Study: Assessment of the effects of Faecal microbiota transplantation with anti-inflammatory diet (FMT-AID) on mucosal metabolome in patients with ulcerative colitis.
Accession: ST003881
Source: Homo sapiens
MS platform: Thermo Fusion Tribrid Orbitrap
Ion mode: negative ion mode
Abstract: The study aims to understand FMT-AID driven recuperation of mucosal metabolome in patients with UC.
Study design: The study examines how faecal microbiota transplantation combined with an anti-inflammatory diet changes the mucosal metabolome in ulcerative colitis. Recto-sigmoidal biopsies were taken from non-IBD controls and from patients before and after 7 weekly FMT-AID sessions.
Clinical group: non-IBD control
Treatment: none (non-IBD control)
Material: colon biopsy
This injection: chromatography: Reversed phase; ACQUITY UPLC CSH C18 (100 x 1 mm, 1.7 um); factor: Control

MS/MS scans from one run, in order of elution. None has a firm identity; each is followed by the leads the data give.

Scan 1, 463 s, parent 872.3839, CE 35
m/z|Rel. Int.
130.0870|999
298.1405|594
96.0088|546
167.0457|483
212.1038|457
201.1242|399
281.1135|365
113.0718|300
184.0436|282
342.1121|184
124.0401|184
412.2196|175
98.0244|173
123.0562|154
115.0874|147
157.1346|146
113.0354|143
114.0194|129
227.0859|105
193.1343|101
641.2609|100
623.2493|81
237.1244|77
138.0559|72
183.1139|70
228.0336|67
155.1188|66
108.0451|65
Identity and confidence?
No formula scored well. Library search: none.

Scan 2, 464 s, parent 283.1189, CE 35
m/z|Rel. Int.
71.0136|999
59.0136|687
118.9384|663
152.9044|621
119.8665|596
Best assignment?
Composition C14H19O6-; not identified further. Some main peaks are unassigned, so the spectrum may be mixed.

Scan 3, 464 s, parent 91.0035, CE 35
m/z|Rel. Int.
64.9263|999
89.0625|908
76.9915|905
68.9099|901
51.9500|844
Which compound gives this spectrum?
Reads as inorganic or metal-containing ion. (p = 0.65)

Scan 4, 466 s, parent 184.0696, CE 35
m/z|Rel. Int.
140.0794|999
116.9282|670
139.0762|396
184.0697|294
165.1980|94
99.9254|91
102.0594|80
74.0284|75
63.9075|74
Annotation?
Composition C9H11O4-; not identified further. The selected precursor is its M+1 isotope peak.

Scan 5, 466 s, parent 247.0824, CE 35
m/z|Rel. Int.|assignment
87.0448|999|C4H7O2-
116.9284|629|
111.0085|563|C5H3O3-
157.0501|328|C7H9O4- loss of C3H6O3
96.9597|315|
200.9621|283|
79.9572|261|
183.0301|246|C8H7O5- loss of C2H8O2
129.0555|197|C6H9O3-
111.0447|184|C6H7O2-
116.0050|176|
182.9512|170|
60.0685|155|
65.0031|148|C4HO-
77.0915|146|
216.2601|143|
What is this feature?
Best ion formula, uncertain: C10H15O7-. A better scan would help confirm this. (p = 0.89)

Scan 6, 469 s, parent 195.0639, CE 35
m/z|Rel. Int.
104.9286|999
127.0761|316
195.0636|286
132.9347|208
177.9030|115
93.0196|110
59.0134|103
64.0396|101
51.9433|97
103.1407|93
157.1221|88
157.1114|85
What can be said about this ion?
Composition C8H12NaO4-; not identified further. This ion alone may not settle the call. Some main peaks are unassigned, so the spectrum may be mixed.

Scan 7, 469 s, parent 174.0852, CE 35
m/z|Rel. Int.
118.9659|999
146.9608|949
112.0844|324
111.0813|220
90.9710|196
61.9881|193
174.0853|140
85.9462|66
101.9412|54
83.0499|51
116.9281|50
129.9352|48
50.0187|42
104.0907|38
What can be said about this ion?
Composition C8H13O4-; not identified further. The selected precursor is its M+1 isotope peak.

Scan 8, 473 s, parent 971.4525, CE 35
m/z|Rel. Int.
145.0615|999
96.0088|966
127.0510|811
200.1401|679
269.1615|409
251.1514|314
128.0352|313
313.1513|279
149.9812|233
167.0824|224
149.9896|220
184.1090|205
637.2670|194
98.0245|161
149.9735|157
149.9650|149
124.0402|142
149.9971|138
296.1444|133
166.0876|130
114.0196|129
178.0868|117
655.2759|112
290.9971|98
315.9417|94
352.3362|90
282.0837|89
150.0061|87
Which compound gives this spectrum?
No formula scored well. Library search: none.

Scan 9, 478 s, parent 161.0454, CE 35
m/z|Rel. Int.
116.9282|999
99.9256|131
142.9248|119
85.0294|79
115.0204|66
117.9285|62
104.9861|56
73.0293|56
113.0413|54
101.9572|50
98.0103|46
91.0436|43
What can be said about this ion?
Reads as inorganic or metal-containing ion. (p = 0.80) The spectrum may be mixed.

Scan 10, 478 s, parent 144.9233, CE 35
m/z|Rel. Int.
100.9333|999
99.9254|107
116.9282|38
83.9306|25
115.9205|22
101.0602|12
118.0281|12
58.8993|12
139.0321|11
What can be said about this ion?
Reads as inorganic or metal-containing ion. (p = 0.80)

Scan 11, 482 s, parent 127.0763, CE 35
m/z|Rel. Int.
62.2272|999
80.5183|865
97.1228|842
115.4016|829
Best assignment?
Composition C7H11O2-; not identified further. Possibly formed in the source. Some main peaks are unassigned, so the spectrum may be mixed.

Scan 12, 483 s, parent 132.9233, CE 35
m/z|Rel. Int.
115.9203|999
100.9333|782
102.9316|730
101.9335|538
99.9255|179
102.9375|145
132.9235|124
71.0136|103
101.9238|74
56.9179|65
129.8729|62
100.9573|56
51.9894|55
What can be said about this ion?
Reads as inorganic or metal-containing ion. (p = 0.80)

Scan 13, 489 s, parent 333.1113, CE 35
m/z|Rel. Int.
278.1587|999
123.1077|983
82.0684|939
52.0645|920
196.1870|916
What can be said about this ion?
Composition C15H22ClO6-; not identified further. This ion alone may not settle the call. Some main peaks are unassigned, so the spectrum may be mixed.

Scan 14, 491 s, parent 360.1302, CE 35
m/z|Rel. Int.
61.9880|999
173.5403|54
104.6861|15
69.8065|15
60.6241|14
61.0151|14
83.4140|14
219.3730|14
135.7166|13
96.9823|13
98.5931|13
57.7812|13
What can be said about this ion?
Composition C15H22NO9-; not identified further. (p = 0.91)

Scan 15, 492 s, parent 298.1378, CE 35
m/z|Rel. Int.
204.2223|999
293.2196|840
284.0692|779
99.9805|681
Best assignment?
Composition C15H21O6-; not identified further. The selected precursor is its M+1 isotope peak.

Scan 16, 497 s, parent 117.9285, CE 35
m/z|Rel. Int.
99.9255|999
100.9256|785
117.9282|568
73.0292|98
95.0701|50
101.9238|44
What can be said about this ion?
Reads as inorganic or metal-containing ion. (p = 0.80)

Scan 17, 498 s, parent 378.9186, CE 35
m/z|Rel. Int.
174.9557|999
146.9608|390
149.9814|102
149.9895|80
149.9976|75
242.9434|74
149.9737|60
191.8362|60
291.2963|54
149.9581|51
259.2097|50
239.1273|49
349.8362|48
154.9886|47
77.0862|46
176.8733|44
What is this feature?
Reads as inorganic or metal-containing ion. (p = 0.80)

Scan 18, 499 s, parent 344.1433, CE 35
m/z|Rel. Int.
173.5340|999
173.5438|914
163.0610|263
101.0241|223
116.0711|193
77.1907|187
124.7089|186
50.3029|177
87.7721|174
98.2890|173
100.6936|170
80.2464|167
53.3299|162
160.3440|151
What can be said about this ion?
Composition C16H23O8-; not identified further. The selected precursor is its M+1 isotope peak.

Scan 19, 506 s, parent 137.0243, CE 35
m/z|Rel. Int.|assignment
93.0342|999|C6H5O- loss of CO2
137.0241|119|precursor
65.0394|57|C5H5- loss of C2O3
63.0056|28|
69.1016|20|
Annotation?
[M-H]- of C7H6O3; best candidate, uncertain: Salicylic acid, O=C(O)c1ccccc1O. (p = 0.55).
Chance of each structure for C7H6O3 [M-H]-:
- 0.55 Salicylic acid, O=C(O)c1ccccc1O
- 0.08 3-hydroxybenzoic acid, O=C(O)c1cccc(O)c1
- 0.06 4-oxocyclohexa-2,5-diene-1-carboxylic acid, O=C1C=CC(C(=O)O)C=C1
- 0.31 not listed
